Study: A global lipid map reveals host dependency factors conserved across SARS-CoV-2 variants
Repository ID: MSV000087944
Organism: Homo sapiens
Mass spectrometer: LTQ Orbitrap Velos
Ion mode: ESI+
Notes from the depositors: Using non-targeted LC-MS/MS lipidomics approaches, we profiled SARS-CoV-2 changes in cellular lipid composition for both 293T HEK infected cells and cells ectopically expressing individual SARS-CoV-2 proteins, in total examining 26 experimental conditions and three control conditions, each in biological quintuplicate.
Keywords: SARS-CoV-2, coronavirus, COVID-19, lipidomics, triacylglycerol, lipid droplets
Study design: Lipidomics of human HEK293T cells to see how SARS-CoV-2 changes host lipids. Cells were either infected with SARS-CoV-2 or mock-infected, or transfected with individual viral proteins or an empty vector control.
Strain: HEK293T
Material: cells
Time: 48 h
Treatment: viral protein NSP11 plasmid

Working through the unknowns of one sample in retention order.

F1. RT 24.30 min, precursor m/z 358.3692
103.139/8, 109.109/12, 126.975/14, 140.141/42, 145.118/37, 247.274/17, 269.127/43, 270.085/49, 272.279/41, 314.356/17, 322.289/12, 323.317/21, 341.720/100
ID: Ion formula probably C22H48NO2+. This scan alone may not settle the call.

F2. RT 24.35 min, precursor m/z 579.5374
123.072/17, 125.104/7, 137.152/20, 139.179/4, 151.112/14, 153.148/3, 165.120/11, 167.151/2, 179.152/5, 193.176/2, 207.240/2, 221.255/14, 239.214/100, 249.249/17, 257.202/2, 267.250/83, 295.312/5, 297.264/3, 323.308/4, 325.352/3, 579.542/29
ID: Composition C37H71O4+; not identified further. This scan alone may not settle the call. Some main peaks are unassigned, so the spectrum may be mixed.

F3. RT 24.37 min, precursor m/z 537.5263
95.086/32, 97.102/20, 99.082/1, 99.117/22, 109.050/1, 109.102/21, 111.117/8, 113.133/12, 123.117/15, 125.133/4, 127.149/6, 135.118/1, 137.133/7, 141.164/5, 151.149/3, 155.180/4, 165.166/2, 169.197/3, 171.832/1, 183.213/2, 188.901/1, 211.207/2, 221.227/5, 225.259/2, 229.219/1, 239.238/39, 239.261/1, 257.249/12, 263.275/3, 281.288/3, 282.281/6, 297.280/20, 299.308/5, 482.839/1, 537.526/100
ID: Ranked ion formulas (unconfirmed): C35H69O3+ 0.87. If right, neutral C35H68O3, [M+H]+. Under C35H69O3+: fragment formulas: 239.238 C16H31O+, 99.117 C7H15+, 95.086 C7H11+.

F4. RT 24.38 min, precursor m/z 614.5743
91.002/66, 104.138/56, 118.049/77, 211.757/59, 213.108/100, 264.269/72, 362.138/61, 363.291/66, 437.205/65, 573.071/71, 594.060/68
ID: Ion formula probably C37H76NO5+.

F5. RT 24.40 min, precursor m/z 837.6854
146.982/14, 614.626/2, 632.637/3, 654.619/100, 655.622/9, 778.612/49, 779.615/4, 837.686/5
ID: Losses from the precursor: C3H9N to 778.612. Fragments: 778.612 C44H86NNaO6P+, 146.982 C2H5NaO4P+. Probably SM 42:1;O2, C47H95N2O6P, as [M+Na]+. Confidence 0.82.

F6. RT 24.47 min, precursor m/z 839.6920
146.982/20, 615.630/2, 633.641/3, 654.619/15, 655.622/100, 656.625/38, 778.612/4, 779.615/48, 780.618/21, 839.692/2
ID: Ion formula probably C47H95N2NaO6P+. What was isolated is the M+2 isotope of that ion. Confidence 0.63.

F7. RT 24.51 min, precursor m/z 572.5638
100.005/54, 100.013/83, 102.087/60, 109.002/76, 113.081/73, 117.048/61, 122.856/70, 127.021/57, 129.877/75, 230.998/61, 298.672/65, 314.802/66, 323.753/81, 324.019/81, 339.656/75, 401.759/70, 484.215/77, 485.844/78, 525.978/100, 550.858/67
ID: Ion formula probably C35H74NO4+. This scan alone may not settle the call.

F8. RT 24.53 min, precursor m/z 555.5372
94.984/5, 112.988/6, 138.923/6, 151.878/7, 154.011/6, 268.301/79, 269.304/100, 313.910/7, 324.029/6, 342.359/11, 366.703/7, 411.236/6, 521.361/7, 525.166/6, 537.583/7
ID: Ion formula probably C35H71O4+. This ion alone may not settle the call. Some main peaks are unassigned, so the spectrum may be mixed.

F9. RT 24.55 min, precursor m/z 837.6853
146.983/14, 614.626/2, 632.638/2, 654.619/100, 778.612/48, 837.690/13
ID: Losses from the precursor: C3H9N to 778.612. Probably SM 42:1;O2, C47H95N2O6P, as [M+Na]+. Confidence 0.83.

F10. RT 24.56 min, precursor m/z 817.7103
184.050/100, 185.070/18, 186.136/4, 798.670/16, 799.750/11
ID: Ion formula probably C47H96N2O6P+. What was isolated is the M+2 isotope of that ion.

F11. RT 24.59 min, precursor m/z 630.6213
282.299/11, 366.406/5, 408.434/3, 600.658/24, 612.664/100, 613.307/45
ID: Likely inorganic or metal-containing ion. Confidence 0.80.

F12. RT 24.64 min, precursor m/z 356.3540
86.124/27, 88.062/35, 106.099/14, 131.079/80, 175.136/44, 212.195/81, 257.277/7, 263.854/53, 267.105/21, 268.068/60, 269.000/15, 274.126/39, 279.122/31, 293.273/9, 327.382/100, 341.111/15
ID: Composition C22H46NO2+; not identified further. Some main peaks are unassigned, so the spectrum may be mixed.

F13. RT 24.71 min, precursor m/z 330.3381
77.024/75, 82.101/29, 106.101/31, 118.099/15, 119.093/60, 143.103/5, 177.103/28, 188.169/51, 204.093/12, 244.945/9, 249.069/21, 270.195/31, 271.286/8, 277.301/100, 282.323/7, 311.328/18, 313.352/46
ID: Ion formula probably C20H44NO2+. Some main peaks are unassigned, so the spectrum may be mixed.

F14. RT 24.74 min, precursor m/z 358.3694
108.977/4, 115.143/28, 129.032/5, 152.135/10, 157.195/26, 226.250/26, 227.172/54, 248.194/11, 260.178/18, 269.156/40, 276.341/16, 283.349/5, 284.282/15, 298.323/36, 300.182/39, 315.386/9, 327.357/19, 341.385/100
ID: Ion formula probably C22H48NO2+. Some main peaks are unassigned, so the spectrum may be mixed.

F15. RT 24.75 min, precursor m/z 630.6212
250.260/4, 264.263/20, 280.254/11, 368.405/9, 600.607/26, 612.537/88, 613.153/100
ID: Composition C42H80NO2+; not identified further. This scan alone may not settle the call. Some main peaks are unassigned, so the spectrum may be mixed.

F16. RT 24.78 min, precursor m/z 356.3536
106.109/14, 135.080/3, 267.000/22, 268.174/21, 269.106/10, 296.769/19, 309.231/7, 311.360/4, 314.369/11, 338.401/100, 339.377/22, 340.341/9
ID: Composition C22H46NO2+; not identified further. Some main peaks are unassigned, so the spectrum may be mixed.
